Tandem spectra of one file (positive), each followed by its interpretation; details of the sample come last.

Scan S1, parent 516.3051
50-100%: m/z 184.0721 [C5H15NO4P+]
15-50%: m/z 104.1086
0-15%: m/z 121.0948 126.0207 161.1207 175.1576 177.1266 [C12H17O+] 185.0734 211.0940 215.1820 309.2435 [C19H33O3+] 456.2225 464.2879 465.2784
Which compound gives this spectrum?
A weak lead: LPC 18:4 or its isomer PC O-18:4, C26H46NO7P, [M+H]+. (p = 0.66). RT 353 s.

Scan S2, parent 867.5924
50-100%: m/z 445.2913
15-50%: m/z 453.1630
0-15%: m/z 86.0941 200.1325 215.1386 231.1700 [C14H24NaO+] 247.1032 437.1907 440.1958 445.2134 446.2903 454.1742 490.2929 691.3212
Which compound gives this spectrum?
Best ion formula, uncertain: C50H84NaO10+. (p = 0.80). RT 360 s.

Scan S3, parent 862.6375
50-100%: m/z 369.2761 [C25H37O2+] 387.2867 [C25H39O3+]
15-50%: m/z 388.2904 405.2970 [C25H41O4+] 440.3342 [C25H46NO5+]
0-15%: m/z 337.2496 370.2798 389.2933 406.3009 423.3079 [C25H43O5+] 437.1917 441.3383 445.2904 [C34H37+] 845.6124
What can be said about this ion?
Best ion formula, uncertain: C50H88NO10+. Another ion of the same compound would help confirm this. (p = 0.68). RT 367 s.

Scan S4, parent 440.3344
50-100%: m/z 369.2769 [C25H37O2+ (H9NO3 lost)]
15-50%: m/z 199.1463 213.1621 [C16H21+] 337.2496 370.2802
0-15%: m/z 145.1004 [C11H13+] 159.1166 [C12H15+] 185.1314 [C14H17+] 211.1463 [C16H19+] 227.1419 [C16H19O+] 227.1785 [C17H23+] 241.1942 [C18H25+ (C7H21NO5 lost)] 319.2417 387.2880 [C25H39O3+ (2 H2O + NH3 lost)]
What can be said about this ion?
Likely Cholic Acid, Methyl Ester, COC(=O)CCC(C)C1CCC2C3C(O)CC4CC(O)CCC4(C)C3CC(O)C12C or a close isomer (C25H42O5, [M+NH4]+). Class: Steroids and steroid derivatives. (p = 0.87). RT 367 s.
Structure candidates for C25H42O5 [M+NH4]+, most likely first: 0.09 Cholic Acid, Methyl Ester, COC(=O)CCC(C)C1CCC2C3C(O)CC4CC(O)CCC4(C)C3CC(O)C12C | 0.06 COC(=O)CCC(C)C1CC(O)C2C3C(O)CC4CC(O)CCC4(C)C3CCC12C | 0.85 none of these

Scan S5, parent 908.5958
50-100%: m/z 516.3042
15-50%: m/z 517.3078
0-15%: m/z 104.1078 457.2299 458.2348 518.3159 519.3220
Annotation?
Best ion formula, uncertain: C50H87NO11P+. This scan alone may not settle the call. (p = 0.69). RT 372 s.

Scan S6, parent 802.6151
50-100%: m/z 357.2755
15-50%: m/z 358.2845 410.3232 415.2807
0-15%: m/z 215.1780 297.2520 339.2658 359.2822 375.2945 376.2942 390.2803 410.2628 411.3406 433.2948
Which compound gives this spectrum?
The ion is C48H84NO8+. Another ion of the same compound would help confirm this. RT 374 s.

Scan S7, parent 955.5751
50-100%: m/z 337.2707 [C16H37N2O5+]
15-50%: m/z 184.0709 338.2758 478.2896 482.3216 [C23H49NO7P+] 542.3246 [C28H49NO7P+]
0-15%: m/z 339.2747 361.2672 [C18H37N2O5+] 479.2937 483.2495 483.3335 504.2892 520.3397 543.3264
What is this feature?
Best ion formula, uncertain: C46H89N2O14P2+. (p = 0.61). RT 377 s.

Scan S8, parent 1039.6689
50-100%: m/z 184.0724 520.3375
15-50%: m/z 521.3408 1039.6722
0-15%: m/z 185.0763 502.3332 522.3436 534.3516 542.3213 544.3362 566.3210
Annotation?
Best ion formula, uncertain: C52H101N2O14P2+. This scan alone may not settle the call. Some main peaks are unassigned, so the spectrum may be mixed. RT 379 s.

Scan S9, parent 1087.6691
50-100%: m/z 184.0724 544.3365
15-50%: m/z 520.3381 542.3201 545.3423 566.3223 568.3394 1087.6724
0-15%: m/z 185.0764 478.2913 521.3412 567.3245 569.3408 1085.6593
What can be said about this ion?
The ion is C56H101N2O14P2+. Some main peaks are unassigned, so the spectrum may be mixed. RT 381 s.

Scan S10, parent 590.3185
50-100%: m/z 146.9814 [C2H5NaO4P+] 531.2439 [C27H41NaO7P+ (C3H9N lost)]
15-50%: m/z 385.2738 [C25H37O3+] 407.2544 590.3132 [precursor]
0-15%: m/z 86.0963 [C5H12N+] 121.1029 131.0847 [C10H11+] 135.1173 [C10H15+] 145.1032 240.1107 386.2753 408.2532 532.2469
Identity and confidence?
A weak lead: LPC 22:6, C30H50NO7P, [M+Na]+. (p = 0.56). RT 381 s.

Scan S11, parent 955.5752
50-100%: m/z 478.2904 [C23H45NO7P+]
15-50%: m/z 337.2713 [C21H37O3+] 460.2818 479.2927
0-15%: m/z 216.0645 338.2729 417.2406 461.2816 480.2916 520.3376 521.3377 542.3184
Identity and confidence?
Best ion formula, uncertain: C46H89N2O14P2+. Class: Glycerophospholipids. (p = 0.82). RT 382 s.

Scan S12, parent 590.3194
50-100%: m/z 531.2458 [C27H41NaO7P+ (C3H9N lost)]
15-50%: m/z 104.1061 [C5H14NO+] 146.9804 532.2477
0-15%: m/z 86.0976 131.0842 [C10H11+] 180.0710 313.2641 385.2712 407.2541 408.2579 487.2218 [C25H37NaO6P+ (C5H13NO lost)] 515.2971 590.3134 [precursor]
Identity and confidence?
A weak lead: LPC 22:6, C30H50NO7P, [M+Na]+. (p = 0.62). RT 386 s.

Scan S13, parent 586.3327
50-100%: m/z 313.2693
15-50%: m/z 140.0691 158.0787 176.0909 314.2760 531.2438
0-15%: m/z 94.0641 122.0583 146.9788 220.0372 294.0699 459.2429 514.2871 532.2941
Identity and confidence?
Best ion formula, uncertain: C26H53NO11P+. This scan alone may not settle the call. Some main peaks are unassigned, so the spectrum may be mixed. RT 388 s.

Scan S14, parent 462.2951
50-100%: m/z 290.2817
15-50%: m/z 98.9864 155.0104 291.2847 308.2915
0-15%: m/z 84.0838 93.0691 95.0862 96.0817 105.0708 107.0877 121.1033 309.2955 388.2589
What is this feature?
Best ion formula, uncertain: C23H45NO6P+. This scan alone may not settle the call. RT 391 s.

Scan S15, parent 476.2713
50-100%: m/z 313.2709 433.2307 [C19H39NaO7P+ (C2H5N lost)]
15-50%: m/z 120.9660 195.0033 [C3H9NaO6P+] 314.2762 434.2323
0-15%: m/z 146.0019 176.9919 [C3H7NaO5P+] 239.2402 335.2533 [C19H36NaO3+ (C2H8NO4P lost)] 337.2761 353.2640 [C19H38NaO4+ (C2H6NO3P lost)] 415.2206 [C19H37NaO6P+ (C2H7NO lost)] 416.2248
What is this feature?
A weak lead: LPE 16:0, C21H44NO7P, [M+Na]+. (p = 0.56). RT 392 s.

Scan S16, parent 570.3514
50-100%: m/z 184.0718 [C5H15NO4P+]
15-50%: m/z 104.1077 [C5H14NO+]
0-15%: m/z 86.0968 [C5H12N+] 125.0017 146.9811 155.0089 158.0772 175.1481 [C13H19+] 185.0727 385.2708 509.2063 509.2562 552.3495 570.3563 [precursor]
Which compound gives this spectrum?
Probably LPC 22:5, C30H52NO7P, as [M+H]+. (p = 0.86). RT 404 s.

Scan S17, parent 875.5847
50-100%: m/z 438.2940 522.3555 [C26H53NO7P+]
15-50%: m/z 104.1092 184.0734 [C5H15NO4P+] 439.2991 523.3633 [C27H57O5P2+] 544.3330
0-15%: m/z 266.2777 284.2931 [C18H38NO+] 364.2556 420.2088 420.2949 440.2909 [C24H43NO4P+] 545.3443
Best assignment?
Best ion formula, uncertain: C42H89N2O12P2+. Another ion of the same compound would help confirm this. (p = 0.72). RT 406 s.

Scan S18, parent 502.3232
50-100%: m/z 443.2501 [C21H41NaO6P+ (C3H9N lost)]
15-50%: m/z 104.1074 [C5H14NO+] 146.9820 [C2H5NaO4P+] 339.2896 [C21H39O3+ (C3H11NNaO3P lost)] 444.2542 459.2482
0-15%: m/z 184.0709 195.0020 [C3H9NaO6P+] 311.2555 314.2763 379.2856 445.2600 460.2409 502.3276 [precursor]
Annotation?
Likely formula C24H50NO6P ([M+Na]+, ion C24H50NNaO6P+). Class: Glycerophospholipids. (p = 0.87). RT 410 s.

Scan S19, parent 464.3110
50-100%: m/z 292.2978 [C20H38N+ (C3H9O6P lost)]
15-50%: m/z 293.3028 310.3083 [C20H40NO+ (C3H7O5P lost)]
0-15%: m/z 95.0882 98.9854 109.1023 142.0217 155.0084 294.2986 311.3121 327.2922 390.2785 446.3035 [C23H45NO5P+ (H2O lost)] 464.3120 [precursor]
What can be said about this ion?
Probably LPE O-18:2, C23H46NO6P, as [M+H]+. This scan alone may not settle the call. (p = 0.75). RT 411 s.

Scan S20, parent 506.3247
50-100%: m/z 184.0726 [C5H15NO4P+]
15-50%: m/z 104.1080 337.2720 [C21H37O3+ (C4H12NO4P lost)]
0-15%: m/z 86.0977 95.0862 [C7H11+] 98.9863 107.0864 109.1022 124.9993 [C2H6O4P+] 155.0099 [C3H8O5P+] 173.0220 181.0256 [C5H10O5P+] 327.2856 365.3013
Annotation?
Likely formula C25H48NO7P ([M+H]+, ion C25H49NO7P+). Class: Glycerophospholipids. (p = 0.93). RT 416 s.

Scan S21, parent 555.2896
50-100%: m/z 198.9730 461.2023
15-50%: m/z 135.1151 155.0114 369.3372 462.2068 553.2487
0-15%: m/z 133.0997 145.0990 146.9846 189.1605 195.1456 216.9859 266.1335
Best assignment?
The ion is C25H48O11P+. Another ion of the same compound would help confirm this. RT 422 s.

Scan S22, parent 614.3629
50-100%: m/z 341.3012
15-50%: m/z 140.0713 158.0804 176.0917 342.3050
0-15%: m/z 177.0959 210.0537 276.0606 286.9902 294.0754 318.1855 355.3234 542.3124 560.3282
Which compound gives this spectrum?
Best ion formula, uncertain: C28H57NO11P+. Another ion of the same compound would help confirm this. RT 422 s.

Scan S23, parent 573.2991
50-100%: m/z 313.2722 [C19H37O3+]
15-50%: m/z 155.0092 [C3H8O5P+] 314.2765
0-15%: m/z 95.0840 98.9839 [H4O4P+] 104.1093 173.0150 184.0739 207.9972 239.2363 [C16H31O+] 257.2477 [C16H33O2+] 261.0337 335.0659 389.3001
What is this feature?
Probably LPI 16:0, C25H49O12P, as [M+H]+. (p = 0.85). RT 423 s.

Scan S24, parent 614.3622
50-100%: m/z 341.3036 [C21H41O3+]
15-50%: m/z 122.0626 140.0705 [C7H10NO2+] 158.0814 [C7H12NO3+] 176.0926 342.3082
0-15%: m/z 177.0994 220.0396 276.0643 294.0700 339.3030 [C25H39+] 437.1968 542.3237 [C28H49NO7P+ (H8O4 lost)] 560.3301
Identity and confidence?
Best ion formula, uncertain: C28H57NO11P+. Another ion of the same compound would help confirm this. (p = 0.67). RT 423 s.

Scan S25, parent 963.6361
50-100%: m/z 341.3044 [C21H41O3+]
15-50%: m/z 342.3050 482.3216 [C23H49NO7P+]
0-15%: m/z 104.1047 343.2171 343.3120 452.3085 482.2675 483.3294 484.3191 504.2994 505.3133 518.3065 526.3052
Identity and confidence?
Best ion formula, uncertain: C46H97N2O14P2+. Class: Glycerophospholipids. (p = 0.75). RT 425 s.

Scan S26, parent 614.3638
50-100%: m/z 158.0816 [C7H12NO3+] 341.3036 [C21H41O3+]
15-50%: m/z 122.0600 [C7H8NO+] 140.0690 176.0911 [C7H14NO4+] 342.3035
0-15%: m/z 141.0726 159.0835 194.0960 [C14H12N+] 220.0353 [C7H11NO5P+] 294.0727 [C10H17NO7P+] 343.3063 542.3219 [C28H49NO7P+ (H8O4 lost)] 560.3314 [C28H51NO8P+ (3 H2O lost)]
What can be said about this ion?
Best ion formula, uncertain: C28H57NO11P+. Another ion of the same compound would help confirm this. (p = 0.60). RT 425 s.

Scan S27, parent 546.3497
50-100%: m/z 146.9813 [C2H5NaO4P+] 341.3029 [C21H41O3+]
15-50%: m/z 184.0730 487.2777 [C23H45NaO7P+ (C3H9N lost)]
0-15%: m/z 86.0976 104.1059 [C5H14NO+] 109.1027 140.0643 164.9915 [C2H7NaO5P+] 285.2747 339.2892 342.3054 488.2885 546.3448
What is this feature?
Probably LPC 18:0, C26H54NO7P, as [M+Na]+. (p = 0.75). RT 427 s.

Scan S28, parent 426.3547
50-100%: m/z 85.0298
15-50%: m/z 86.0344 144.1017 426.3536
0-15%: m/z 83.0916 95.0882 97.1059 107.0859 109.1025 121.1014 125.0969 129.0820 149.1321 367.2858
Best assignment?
The ion is C25H48NO4+. This scan alone may not settle the call. RT 439 s.

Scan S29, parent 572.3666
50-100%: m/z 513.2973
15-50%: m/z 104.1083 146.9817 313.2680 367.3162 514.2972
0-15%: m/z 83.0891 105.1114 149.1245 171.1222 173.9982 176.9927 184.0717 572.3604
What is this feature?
The ion is C28H56NNaO7P+. This scan alone may not settle the call. RT 441 s.

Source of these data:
Species: Mus musculus
Mass spectrometer: maXis 4G
Sample metadata: treatment: vehicle; material: duodenum; extract: methanol-water (7:3)
Study: Bile acids gavage experiment
Accession: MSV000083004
